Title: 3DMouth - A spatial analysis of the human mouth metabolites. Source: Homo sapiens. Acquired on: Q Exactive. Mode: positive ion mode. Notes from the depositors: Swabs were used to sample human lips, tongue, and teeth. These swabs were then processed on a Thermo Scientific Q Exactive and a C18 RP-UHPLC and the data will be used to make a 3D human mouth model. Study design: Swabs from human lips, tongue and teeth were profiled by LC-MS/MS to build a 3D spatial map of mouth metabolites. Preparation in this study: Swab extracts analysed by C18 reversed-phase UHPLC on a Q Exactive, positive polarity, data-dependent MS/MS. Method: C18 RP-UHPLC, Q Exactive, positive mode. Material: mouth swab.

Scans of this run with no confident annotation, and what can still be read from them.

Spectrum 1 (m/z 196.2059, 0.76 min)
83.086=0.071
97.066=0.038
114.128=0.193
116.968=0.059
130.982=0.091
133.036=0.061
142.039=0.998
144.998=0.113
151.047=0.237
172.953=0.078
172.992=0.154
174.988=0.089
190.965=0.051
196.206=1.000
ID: Tentative composition C13H26N+. This scan alone may not settle the call. Some main peaks are unassigned, so the spectrum may be mixed.

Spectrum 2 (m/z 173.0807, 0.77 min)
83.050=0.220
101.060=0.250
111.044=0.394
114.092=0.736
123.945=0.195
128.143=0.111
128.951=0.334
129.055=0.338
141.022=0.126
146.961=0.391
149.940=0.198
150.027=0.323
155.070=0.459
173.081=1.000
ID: Tentative composition C8H13O4+. May be an in-source fragment.

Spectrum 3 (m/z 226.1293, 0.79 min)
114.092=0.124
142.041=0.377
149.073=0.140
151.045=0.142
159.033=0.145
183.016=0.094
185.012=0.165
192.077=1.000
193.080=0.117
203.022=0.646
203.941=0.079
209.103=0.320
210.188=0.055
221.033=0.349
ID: Tentative composition C9H16N5O2+. Some main peaks are unassigned, so the spectrum may be mixed.

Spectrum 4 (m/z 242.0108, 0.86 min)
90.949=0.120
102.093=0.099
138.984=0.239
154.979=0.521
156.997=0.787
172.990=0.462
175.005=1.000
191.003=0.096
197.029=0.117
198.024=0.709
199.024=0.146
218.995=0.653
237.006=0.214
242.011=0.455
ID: Reads as iron adduct ion (FeC8H12NO4+). Estimated probability 0.91.

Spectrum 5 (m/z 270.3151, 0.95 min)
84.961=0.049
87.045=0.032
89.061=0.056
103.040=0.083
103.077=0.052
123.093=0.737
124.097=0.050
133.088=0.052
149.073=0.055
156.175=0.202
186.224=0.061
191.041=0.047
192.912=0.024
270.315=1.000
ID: Tentative composition C18H40N+. This scan alone may not settle the call.

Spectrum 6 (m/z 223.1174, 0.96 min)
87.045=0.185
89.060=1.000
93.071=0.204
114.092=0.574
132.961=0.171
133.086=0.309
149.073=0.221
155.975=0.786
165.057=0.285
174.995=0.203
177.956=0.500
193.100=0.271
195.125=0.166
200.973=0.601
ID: C9H19O6+; most likely C9H18O6 as [M+H]+. No structure assigned. Some main peaks are unassigned, so the spectrum may be mixed.

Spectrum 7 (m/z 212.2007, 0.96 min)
80.051=0.022 C5H6N+
81.070=0.089 C6H9+
83.087=0.045 C6H11+
88.076=0.166 C4H10NO+
90.056=0.041
97.066=0.015 C6H9O+
114.068=0.018
114.128=0.173 C7H16N+ loss of C6H10O
130.123=0.077 C7H16NO+ loss of C6H10
188.928=0.017
201.924=0.020
203.942=0.015
208.963=0.049
212.201=1.000 C13H26NO+ precursor
ID: C13H26NO+; most likely C13H25NO as [M+H]+. No structure assigned. Estimated probability 0.82.

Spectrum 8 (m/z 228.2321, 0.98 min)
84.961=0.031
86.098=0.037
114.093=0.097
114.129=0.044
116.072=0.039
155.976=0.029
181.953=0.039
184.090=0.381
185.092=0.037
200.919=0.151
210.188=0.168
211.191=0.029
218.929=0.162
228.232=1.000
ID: Ion formula C14H30NO+; adduct and structure open. This scan alone may not settle the call.
